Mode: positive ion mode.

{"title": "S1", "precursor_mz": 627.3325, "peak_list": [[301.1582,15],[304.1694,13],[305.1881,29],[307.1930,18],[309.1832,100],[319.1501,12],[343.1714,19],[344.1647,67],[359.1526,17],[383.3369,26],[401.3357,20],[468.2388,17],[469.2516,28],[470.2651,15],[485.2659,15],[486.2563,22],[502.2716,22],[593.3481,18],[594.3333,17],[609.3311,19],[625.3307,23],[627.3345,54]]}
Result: Neutral losses: H2S to 593.3481. No confident formula. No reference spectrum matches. It comes off at 8.4 min.

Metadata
Sample origin: Homo sapiens
MS platform: micrOTOF-Q II
Project: Study on the metabolomics and lipidomics approach of cells infected by SARS-CoV-2 virus
